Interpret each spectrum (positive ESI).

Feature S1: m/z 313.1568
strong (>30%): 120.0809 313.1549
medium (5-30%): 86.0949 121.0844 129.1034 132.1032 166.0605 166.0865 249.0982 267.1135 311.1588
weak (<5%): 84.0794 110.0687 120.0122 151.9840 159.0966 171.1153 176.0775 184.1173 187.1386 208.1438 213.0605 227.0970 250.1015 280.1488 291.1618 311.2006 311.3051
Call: Tentatively Phe-Phe, NC(Cc1ccccc1)C(=O)NC(Cc1ccccc1)C(=O)O or a related isomer (C18H20N2O3, [M+H]+). This scan alone may not settle the call. Confidence 0.54. Observed at 170 s.
Ranked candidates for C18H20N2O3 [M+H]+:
- Phe-Phe, NC(Cc1ccccc1)C(=O)NC(Cc1ccccc1)C(=O)O, p=0.54
- none of these, p=0.46
Annotated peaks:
- 313.1549 precursor
- 267.1135 C16H15N2O2+
- 166.0865 C9H12NO2+
- 120.0809 C8H10N+

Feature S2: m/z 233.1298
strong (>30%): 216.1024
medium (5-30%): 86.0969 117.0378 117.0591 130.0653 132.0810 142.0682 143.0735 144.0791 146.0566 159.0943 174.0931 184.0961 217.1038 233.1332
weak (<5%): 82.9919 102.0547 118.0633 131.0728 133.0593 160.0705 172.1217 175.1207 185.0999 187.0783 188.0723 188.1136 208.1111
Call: Tentatively Tryptophan ethyl ester, CCOC(=O)C(N)Cc1c[nH]c2ccccc12 (C13H16N2O2, [M+H]+). This scan alone may not settle the call. Confidence 0.61. Observed at 171 s.
Ranked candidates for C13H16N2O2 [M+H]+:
- Tryptophan ethyl ester, CCOC(=O)C(N)Cc1c[nH]c2ccccc12, p=0.61
- none of these, p=0.39
Annotated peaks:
- 216.1024 C13H14NO2+
- 143.0735 C10H9N+•
- 132.0810 C9H10N+
- 130.0653 C9H8N+
- 86.0969 C5H12N+

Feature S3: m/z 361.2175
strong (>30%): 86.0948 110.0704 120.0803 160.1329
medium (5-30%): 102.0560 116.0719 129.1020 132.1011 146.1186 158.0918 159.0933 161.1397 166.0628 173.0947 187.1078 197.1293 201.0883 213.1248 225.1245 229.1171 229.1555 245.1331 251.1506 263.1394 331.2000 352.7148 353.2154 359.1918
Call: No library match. No confident formula. By mass alone: 161.1397 C6H17N4O+, 158.0918 C6H12N3O2+, 146.1186 C7H16NO2+, 120.0803 C8H10N+. Observed at 172 s.

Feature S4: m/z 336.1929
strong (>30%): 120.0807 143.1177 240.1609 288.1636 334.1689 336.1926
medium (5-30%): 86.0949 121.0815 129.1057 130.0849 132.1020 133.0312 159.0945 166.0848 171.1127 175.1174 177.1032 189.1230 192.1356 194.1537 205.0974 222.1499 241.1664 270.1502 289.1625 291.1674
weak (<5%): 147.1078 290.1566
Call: Likely formula C17H25N3O4 ([M+H]+, ion C17H26N3O4+). Confidence 0.92. Observed at 173 s.
Annotated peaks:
- 336.1926 precursor
- 240.1609 C13H22NO3+
- 222.1499 C13H20NO2+
- 205.0974 C11H13N2O2+
- 194.1537 C12H20NO+
- 189.1230 C8H17N2O3+
- 177.1032 C10H13N2O+
- 171.1127 C8H15N2O2+
- 143.1177 C7H15N2O+
- 132.1020 C6H14NO2+
- 120.0807 C8H10N+

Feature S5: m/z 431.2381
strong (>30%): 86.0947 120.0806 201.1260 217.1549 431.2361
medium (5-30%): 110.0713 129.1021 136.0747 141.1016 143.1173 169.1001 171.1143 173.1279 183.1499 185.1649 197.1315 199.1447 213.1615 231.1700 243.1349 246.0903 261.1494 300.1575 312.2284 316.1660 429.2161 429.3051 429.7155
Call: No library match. No confident formula. By mass alone: 120.0806 C8H10N+. Observed at 173 s.

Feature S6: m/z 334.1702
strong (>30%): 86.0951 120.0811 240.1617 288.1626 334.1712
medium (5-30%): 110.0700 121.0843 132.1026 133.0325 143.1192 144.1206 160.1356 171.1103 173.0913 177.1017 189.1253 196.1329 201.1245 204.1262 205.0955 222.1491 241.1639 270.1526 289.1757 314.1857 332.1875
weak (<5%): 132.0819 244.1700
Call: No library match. No confident formula. Neutral losses: CH2O2 to 288.1626, CH2O2 + H2O to 270.1526. By mass alone: 132.1026 C6H14NO2+, 120.0811 C8H10N+. Observed at 174 s.

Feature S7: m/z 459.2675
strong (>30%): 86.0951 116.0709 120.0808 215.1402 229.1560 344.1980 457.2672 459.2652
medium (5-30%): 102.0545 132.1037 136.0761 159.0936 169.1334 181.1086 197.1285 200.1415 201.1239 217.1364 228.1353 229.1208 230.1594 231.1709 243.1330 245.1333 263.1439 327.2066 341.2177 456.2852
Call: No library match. No confident formula. By mass alone: 136.0761 C8H10NO+, 120.0808 C8H10N+, 116.0709 C5H10NO2+, 102.0545 C4H8NO2+. Observed at 174 s.

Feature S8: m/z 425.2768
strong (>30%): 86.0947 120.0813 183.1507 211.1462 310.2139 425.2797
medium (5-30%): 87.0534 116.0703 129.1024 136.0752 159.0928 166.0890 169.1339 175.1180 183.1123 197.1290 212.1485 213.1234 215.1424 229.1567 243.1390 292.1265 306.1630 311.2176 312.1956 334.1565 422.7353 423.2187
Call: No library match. No confident formula. By mass alone: 169.1339 C9H17N2O+, 120.0813 C8H10N+, 116.0703 C5H10NO2+. Observed at 176 s.

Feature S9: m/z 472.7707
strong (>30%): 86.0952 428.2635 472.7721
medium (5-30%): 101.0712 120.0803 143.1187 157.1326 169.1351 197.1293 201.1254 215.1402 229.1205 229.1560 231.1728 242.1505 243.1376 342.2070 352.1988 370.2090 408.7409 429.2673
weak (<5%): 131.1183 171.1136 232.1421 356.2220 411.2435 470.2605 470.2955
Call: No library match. No confident formula. By mass alone: 143.1187 C7H15N2O+, 131.1183 C6H15N2O+, 120.0803 C8H10N+, 101.0712 C4H9N2O+. Observed at 178 s.

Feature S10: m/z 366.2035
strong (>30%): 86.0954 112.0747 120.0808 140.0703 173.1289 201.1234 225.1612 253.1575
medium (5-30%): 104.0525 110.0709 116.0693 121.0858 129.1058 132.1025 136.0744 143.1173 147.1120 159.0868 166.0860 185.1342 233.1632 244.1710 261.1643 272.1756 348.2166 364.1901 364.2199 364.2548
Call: Likely formula C18H27N3O5 ([M+H]+, ion C18H28N3O5+). Confidence 0.94. Observed at 178 s.
Ranked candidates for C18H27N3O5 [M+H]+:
- Ser-Leu-Phe, CC(C)CC(NC(=O)C(N)CO)C(=O)NC(Cc1ccccc1)C(=O)O, p=0.08
- Ser-Ile-Phe, CCC(C)C(NC(=O)C(N)CO)C(=O)NC(Cc1ccccc1)C(=O)O, p=0.05
- none of these, p=0.87
Annotated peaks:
- 272.1756 C16H22N3O+
- 253.1575 C16H19N3+•
- 244.1710 C16H22NO+
- 225.1612 C12H21N2O2+
- 201.1234 C9H17N2O3+
- 173.1289 C8H17N2O2+
- 166.0860 C9H12NO2+
- 147.1120 C6H15N2O2+
- 143.1173 C7H15N2O+
- 140.0703 C7H10NO2+
- 132.1025 C6H14NO2+
- 120.0808 C8H10N+
- 112.0747 C6H10NO+
- 110.0709 C5H8N3+
- 86.0954 C5H12N+

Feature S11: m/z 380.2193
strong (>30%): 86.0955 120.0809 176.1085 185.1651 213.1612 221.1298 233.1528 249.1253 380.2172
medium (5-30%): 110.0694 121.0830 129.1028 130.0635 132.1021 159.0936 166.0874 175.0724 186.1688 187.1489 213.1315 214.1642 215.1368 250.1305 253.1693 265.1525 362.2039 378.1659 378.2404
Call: Tentatively Phe-Leu-Thr, CC(C)CC(NC(=O)C(N)Cc1ccccc1)C(=O)NC(C(=O)O)C(C)O or a related isomer (C19H29N3O5, [M+H]+). Confidence 0.51. Observed at 179 s.
Annotated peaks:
- 380.2172 precursor
- 253.1693 C17H21N2+
- 249.1253 C16H15N3+•
- 233.1528 C15H21O2+
- 221.1298 C12H17N2O2+
- 187.1489 C14H19+
- 185.1651 C10H21N2O+
- 175.0724 C6H11N2O4+
- 132.1021 C6H14NO2+
- 129.1028 C6H13N2O+
- 120.0809 C8H10N+
- 86.0955 C5H12N+

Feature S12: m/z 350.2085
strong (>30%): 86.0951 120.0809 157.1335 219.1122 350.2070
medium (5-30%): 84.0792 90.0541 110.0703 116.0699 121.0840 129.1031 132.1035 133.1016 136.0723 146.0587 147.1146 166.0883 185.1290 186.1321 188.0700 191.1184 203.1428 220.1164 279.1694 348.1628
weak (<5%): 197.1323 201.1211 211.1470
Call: Tentatively Ala-Phe-Ile, CCC(C)C(NC(=O)C(Cc1ccccc1)NC(=O)C(C)N)C(=O)O or a related isomer (C18H27N3O4, [M+H]+). Confidence 0.51. Observed at 179 s.
Ranked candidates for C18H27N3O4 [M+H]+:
- Ala-Phe-Leu, CC(C)CC(NC(=O)C(Cc1ccccc1)NC(=O)C(C)N)C(=O)O, p=0.16
- Ala-Phe-Ile, CCC(C)C(NC(=O)C(Cc1ccccc1)NC(=O)C(C)N)C(=O)O, p=0.12
- none of these, p=0.72
Annotated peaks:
- 350.2070 precursor
- 279.1694 C15H23N2O3+
- 219.1122 C12H15N2O2+
- 211.1470 C16H19+
- 203.1428 C14H19O+
- 197.1323 C15H17+
- 191.1184 C11H15N2O+
- 188.0700 C11H10NO2+
- 185.1290 C9H17N2O2+
- 157.1335 C8H17N2O+
- 136.0723 C3H10N3O3+
- 133.1016 C10H13+
- 129.1031 C6H13N2O+
- 120.0809 C8H10N+
- 116.0699 C5H10NO2+
- 110.0703 C5H8N3+
- 90.0541 C3H8NO2+

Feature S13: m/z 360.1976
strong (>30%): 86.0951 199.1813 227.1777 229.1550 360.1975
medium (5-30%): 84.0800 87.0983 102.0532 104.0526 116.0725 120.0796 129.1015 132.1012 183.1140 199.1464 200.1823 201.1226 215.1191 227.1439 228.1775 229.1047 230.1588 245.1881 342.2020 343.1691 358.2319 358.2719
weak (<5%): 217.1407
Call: Likely formula C16H29N3O4S ([M+H]+, ion C16H30N3O4S+). Observed at 181 s.

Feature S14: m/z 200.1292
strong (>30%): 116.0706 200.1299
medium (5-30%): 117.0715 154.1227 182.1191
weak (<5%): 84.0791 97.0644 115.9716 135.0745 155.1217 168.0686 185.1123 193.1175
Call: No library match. Candidate ion formulas, none certain: C10H18NO3+ 0.86. Top candidate: [M+H]+ of C10H17NO3. Assuming C10H18NO3+: main product ions: 154.1227 C9H16NO+, 116.0706 C5H10NO2+, 97.0644 C6H9O+. Neutral losses: H2O to 182.1191, CH2O2 to 154.1227. Observed at 181 s.

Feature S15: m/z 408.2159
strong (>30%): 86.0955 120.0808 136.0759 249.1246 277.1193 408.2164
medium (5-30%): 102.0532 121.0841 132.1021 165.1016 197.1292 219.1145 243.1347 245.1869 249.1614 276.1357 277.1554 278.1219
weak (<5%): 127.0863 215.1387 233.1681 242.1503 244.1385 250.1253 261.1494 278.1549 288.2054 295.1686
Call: Tentatively Phe-Leu-Glu, CC(C)CC(NC(=O)C(N)Cc1ccccc1)C(=O)NC(CCC(=O)O)C(=O)O or a related isomer (C20H29N3O6, [M+H]+). Confidence 0.51. Observed at 181 s.
Annotated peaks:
- 408.2164 precursor
- 277.1554 C15H21N2O3+
- 277.1193 C14H17N2O4+
- 261.1494 C16H21O3+
- 249.1246 C13H17N2O3+
- 245.1869 C12H25N2O3+
- 243.1347 C11H19N2O4+
- 242.1503 C11H20N3O3+
- 215.1387 C10H19N2O3+
- 197.1292 C10H17N2O2+
- 165.1016 C9H13N2O+
- 136.0759 C8H10NO+
- 132.1021 C6H14NO2+
- 120.0808 C8H10N+
- 86.0955 C5H12N+

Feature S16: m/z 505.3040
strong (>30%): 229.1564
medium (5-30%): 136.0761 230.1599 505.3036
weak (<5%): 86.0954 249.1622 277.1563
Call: Tentatively CCC(C)C(NC(=O)C1CCCN1C(=O)C(NC(=O)C(N)Cc1ccc(O)cc1)C(C)CC)C(=O)O or a related isomer (C26H40N4O6, [M+H]+). Confidence 0.53. Observed at 183 s.
Ranked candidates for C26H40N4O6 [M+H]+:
- CCC(C)C(NC(=O)C1CCCN1C(=O)C(NC(=O)C(N)Cc1ccc(O)cc1)C(C)CC)C(=O)O, p=0.38
- CCC(C)C(NC(=O)C1CCCN1C(=O)C(CC(C)C)NC(=O)C(N)Cc1ccc(O)cc1)C(=O)O (in silico), p=0.03
- CCC(C)C(NC(=O)C(N)Cc1ccc(O)cc1)C(=O)N1CCCC1C(=O)NC(CC(C)C)C(=O)O (in silico), p=0.03
- none of these, p=0.56
Annotated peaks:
- 505.3036 precursor
- 249.1622 C19H21+
- 229.1564 C14H19N3+•
- 136.0761 C8H10NO+

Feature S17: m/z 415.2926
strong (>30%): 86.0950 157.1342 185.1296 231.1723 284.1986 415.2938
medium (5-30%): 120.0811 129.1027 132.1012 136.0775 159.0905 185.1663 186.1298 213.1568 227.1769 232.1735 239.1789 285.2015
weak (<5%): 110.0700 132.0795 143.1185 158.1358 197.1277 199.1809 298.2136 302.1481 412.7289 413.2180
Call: Likely formula C20H38N4O5 ([M+H]+, ion C20H39N4O5+). This scan alone may not settle the call. Confidence 0.84. Observed at 187 s.
Annotated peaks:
- 415.2938 precursor
- 298.2136 C15H28N3O3+
- 239.1789 C18H23+
- 199.1809 C11H23N2O+
- 197.1277 C10H17N2O2+
- 185.1296 C9H17N2O2+
- 157.1342 C8H17N2O+
- 143.1185 C7H15N2O+
- 132.1012 C6H14NO2+
- 129.1027 C6H13N2O+
- 120.0811 C8H10N+

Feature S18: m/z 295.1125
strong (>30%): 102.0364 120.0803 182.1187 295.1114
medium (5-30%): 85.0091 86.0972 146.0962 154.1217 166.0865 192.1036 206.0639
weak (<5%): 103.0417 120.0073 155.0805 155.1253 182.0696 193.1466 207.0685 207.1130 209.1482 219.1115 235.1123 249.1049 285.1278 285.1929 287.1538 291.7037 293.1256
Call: Likely formula C14H18N2O3S ([M+H]+, ion C14H19N2O3S+). Class: Carboxylic acids and derivatives. Confidence 0.86. Observed at 187 s.
Ranked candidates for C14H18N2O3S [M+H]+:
- CC1NC(C(=O)NC(Cc2ccccc2)C(=O)O)CS1, p=0.47
- none of these, p=0.53
Annotated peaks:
- 295.1114 precursor
- 249.1049 C13H17N2OS+
- 219.1115 C12H15N2O2+
- 207.1130 C11H15N2O2+
- 206.0639 C11H12NOS+
- 182.1187 C10H16NO2+
- 166.0865 C9H12NO2+
- 155.0805 C7H11N2O2+
- 154.1217 C9H16NO+
- 146.0962 C10H12N+
- 120.0803 C8H10N+
- 102.0364 C4H8NS+
- 86.0972 C5H12N+

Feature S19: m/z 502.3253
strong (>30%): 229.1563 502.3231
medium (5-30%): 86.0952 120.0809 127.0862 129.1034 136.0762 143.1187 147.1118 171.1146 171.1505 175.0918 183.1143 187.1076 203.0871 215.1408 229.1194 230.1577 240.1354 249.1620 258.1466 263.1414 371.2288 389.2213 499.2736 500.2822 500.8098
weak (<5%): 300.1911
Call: Ion formula probably C23H44N5O7+. This scan alone may not settle the call. Confidence 0.73. Observed at 187 s.
Annotated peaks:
- 502.3231 precursor
- 371.2288 C17H31N4O5+
- 300.1911 C14H26N3O4+
- 229.1563 C14H19N3+•
- 229.1194 C10H17N2O4+
- 187.1076 C8H15N2O3+
- 143.1187 C7H15N2O+
- 136.0762 C8H10NO+
- 127.0862 C6H11N2O+
- 120.0809 C8H10N+

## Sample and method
Source: Mus musculus
Instrument: maXis
Preparation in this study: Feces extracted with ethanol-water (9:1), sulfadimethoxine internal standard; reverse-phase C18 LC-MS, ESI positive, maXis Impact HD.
Material: feces
Genotype: Iga knockout
Method: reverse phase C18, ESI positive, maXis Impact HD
Treatment: high-fat diet
Strain: C57Bl/6
Time: 11 months
Antibiotics: none
Health: obese no IgA
Extract: ethanol-water (9:1)
Study: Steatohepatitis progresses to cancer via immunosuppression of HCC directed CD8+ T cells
